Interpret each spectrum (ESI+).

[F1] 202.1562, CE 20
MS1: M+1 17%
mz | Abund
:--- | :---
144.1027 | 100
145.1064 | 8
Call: The ion is C9H20N3O2+. (p = 0.91). Retention time: 8.0 min.
Peak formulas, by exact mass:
  144.1027 = C7H14NO2+ loss of C2H6N2

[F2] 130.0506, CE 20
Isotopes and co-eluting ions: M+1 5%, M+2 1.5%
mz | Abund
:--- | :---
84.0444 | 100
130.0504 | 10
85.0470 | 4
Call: Ion C5H8NO3+, likely [M+H]+ of C5H7NO3; structure open. (p = 0.83). Retention time: 7.7 min.
Chance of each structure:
  0.18 Pyroglutamic acid, O=C1CCC(C(=O)O)N1 as [M+H]+
  0.06 3,4-dihydro-2H-1,4-oxazine-3-carboxylic acid, O=C(O)C1COC=CN1 as [M+H]+
  0.05 4-hydroxy-2,3-dihydro-1H-pyrrole-2-carboxylic acid, O=C(O)C1CC(O)=CN1 as [M+H]+
  0.05 glutamic acid, NC(CCC(=O)O)C(=O)O as [M+H-H2O]+
  0.66 not listed
Peak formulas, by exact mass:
  130.0504 = C5H8NO3+ (precursor)
  84.0444 = C4H6NO+ loss of CH2O2

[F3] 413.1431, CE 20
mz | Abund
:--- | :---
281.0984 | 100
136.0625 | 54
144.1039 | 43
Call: [M+H]+ of C15H20N6O8, probably N6-Threonylcarbamoyladenosine, CC(O)C(NC(=O)Nc1ncnc2c1ncn2C1OC(CO)C(O)C1O)C(=O)O. (p = 0.77). Retention time: 7.9 min.
Chance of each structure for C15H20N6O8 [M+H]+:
  0.77 N6-Threonylcarbamoyladenosine, CC(O)C(NC(=O)Nc1ncnc2c1ncn2C1OC(CO)C(O)C1O)C(=O)O
  0.23 not listed
Peak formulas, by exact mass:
  144.1039 = C7H14NO2+
  136.0625 = C5H6N5+ protonated adenine

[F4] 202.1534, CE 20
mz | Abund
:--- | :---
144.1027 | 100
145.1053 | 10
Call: The ion is C9H20N3O2+. (p = 0.91). Retention time: 7.9 min.
Peak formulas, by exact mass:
  144.1027 = C7H14NO2+ loss of C2H6N2

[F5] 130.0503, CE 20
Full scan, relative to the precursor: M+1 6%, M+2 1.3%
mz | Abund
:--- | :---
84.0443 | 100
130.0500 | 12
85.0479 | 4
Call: Ion C5H8NO3+, likely [M+H]+ of C5H7NO3; structure open. Likely class: Carboxylic acids and derivatives. (p = 0.86). Retention time: 7.6 min.
Chance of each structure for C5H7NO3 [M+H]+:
  0.22 Pyroglutamic acid, O=C1CCC(C(=O)O)N1
  0.07 4-hydroxy-2,3-dihydro-1H-pyrrole-2-carboxylic acid, O=C(O)C1CC(O)=CN1
  0.05 3,4-dihydro-2H-1,4-oxazine-3-carboxylic acid, O=C(O)C1COC=CN1
  0.66 not listed
Peak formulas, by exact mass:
  130.0500 = C5H8NO3+ (precursor)
  84.0443 = C4H6NO+ loss of CH2O2

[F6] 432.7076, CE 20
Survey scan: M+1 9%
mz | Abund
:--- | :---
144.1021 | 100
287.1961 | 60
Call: Reads as multiply charged ion. This ion alone may not settle the call. (p = 0.90). Retention time: 7.9 min.

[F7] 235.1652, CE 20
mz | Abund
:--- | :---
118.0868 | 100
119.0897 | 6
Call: The ion is C10H23N2O4+. (p = 0.97). Retention time: 8.0 min.
Peak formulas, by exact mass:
  118.0868 = C5H12NO2+

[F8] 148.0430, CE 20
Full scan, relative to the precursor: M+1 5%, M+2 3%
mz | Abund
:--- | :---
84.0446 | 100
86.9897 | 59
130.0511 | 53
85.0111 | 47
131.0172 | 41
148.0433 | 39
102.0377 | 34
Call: Ion C5H10NO2S+, likely [M+H]+ of C5H9NO2S; structure open. Likely class: Carboxylic acids and derivatives. (p = 0.85). Retention time: 7.6 min.
Peak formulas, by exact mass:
  148.0433 = C5H10NO2S+ (precursor)
  131.0172 = C5H7O2S+ loss of NH3
  102.0377 = C4H8NS+ loss of CH2O2
  86.9897 = C3H3OS+ loss of C2H7NO
  85.0111 = C4H5S+ loss of CH5NO2
  84.0446 = C4H6NO+ loss of CH4OS

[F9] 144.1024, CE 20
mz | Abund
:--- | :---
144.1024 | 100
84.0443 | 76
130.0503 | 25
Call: The ion is C7H14NO2+. (p = 0.97). Retention time: 7.7 min.
Peak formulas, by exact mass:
  144.1024 = C7H14NO2+ (precursor)
  84.0443 = C4H6NO+ loss of C3H8O

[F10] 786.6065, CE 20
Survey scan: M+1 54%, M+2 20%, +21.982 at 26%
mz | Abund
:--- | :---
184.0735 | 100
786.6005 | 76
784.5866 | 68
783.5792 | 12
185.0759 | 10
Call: The ion is C44H85NO8P+. Likely class: Glycerophospholipids. This scan alone may not settle the call. (p = 0.93). Retention time: 7.5 min.
Peak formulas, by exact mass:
  786.6005 = C44H85NO8P+ (precursor)
  184.0735 = C5H15NO4P+

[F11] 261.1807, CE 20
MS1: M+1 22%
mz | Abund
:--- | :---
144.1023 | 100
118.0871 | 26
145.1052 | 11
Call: The ion is C12H25N2O4+. (p = 0.95). Retention time: 8.0 min.
Peak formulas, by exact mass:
  144.1023 = C7H14NO2+
  118.0871 = C5H12NO2+

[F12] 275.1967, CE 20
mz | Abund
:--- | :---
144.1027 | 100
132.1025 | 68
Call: Ion formula probably C13H27N2O4+. Likely class: Carboxylic acids and derivatives. (p = 0.55). Retention time: 7.9 min.
Peak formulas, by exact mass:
  144.1027 = C7H14NO2+
  132.1025 = C6H14NO2+

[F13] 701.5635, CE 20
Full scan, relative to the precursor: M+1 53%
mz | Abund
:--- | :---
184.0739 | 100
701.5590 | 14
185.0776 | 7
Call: Ion C39H78N2O6P+, likely [M+H]+ of C39H77N2O6P; structure open. Likely class: Sphingolipids. (p = 0.98). Retention time: 7.8 min.
Peak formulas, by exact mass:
  701.5590 = C39H78N2O6P+ (precursor)
  184.0739 = C5H15NO4P+

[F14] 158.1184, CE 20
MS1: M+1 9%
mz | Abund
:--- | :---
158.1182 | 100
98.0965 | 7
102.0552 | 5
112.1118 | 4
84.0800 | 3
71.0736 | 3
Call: Ion C8H16NO2+, likely [M+H]+ of C8H15NO2; structure open. (p = 0.76). Retention time: 7.7 min.
Peak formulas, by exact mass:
  158.1182 = C8H16NO2+ (precursor)
  112.1118 = C7H14N+ loss of CH2O2
  102.0552 = C4H8NO2+ loss of C4H8
  98.0965 = C6H12N+ loss of C2H4O2
  84.0800 = C5H10N+ loss of C3H6O2

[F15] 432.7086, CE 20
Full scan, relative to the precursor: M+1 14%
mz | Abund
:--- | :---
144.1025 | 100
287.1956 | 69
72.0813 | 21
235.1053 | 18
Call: Reads as multiply charged ion. This ion alone may not settle the call. (p = 0.90). Retention time: 8.0 min.

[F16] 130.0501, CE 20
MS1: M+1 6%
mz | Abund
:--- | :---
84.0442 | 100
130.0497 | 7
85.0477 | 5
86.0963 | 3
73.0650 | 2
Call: Ion C5H8NO3+, likely [M+H]+ of C5H7NO3; structure open. Likely class: Carboxylic acids and derivatives. (p = 0.86). Retention time: 7.7 min.
Chance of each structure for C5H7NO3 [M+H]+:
  0.22 Pyroglutamic acid, O=C1CCC(C(=O)O)N1
  0.07 4-hydroxy-2,3-dihydro-1H-pyrrole-2-carboxylic acid, O=C(O)C1CC(O)=CN1
  0.05 3,4-dihydro-2H-1,4-oxazine-3-carboxylic acid, O=C(O)C1COC=CN1
  0.66 not listed
Peak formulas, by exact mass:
  130.0497 = C5H8NO3+ (precursor)
  84.0442 = C4H6NO+ loss of CH2O2

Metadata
Sample origin: Homo sapiens
MS platform: Bruker Impact II QqTOF
Study design: Serum metabolomics of adults with NAFLD-related cirrhosis, grouped as compensated or decompensated at baseline. The study asks whether serum metabolic signatures support gut microbial signatures of hepatic decompensation.
Preparation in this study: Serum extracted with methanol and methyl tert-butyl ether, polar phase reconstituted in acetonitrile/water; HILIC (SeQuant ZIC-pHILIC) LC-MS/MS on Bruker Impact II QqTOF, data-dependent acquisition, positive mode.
Sample: material: serum; method: HILIC; SeQuant ZIC-pHILIC Column; Bruker Impact II QqTOF; clinical group: compensated NAFLD-related cirrhosis; chromatography: HILIC; SeQuant ZIC-pHILIC Column
Dataset: Cirrhosis-related metabolomics study
Repository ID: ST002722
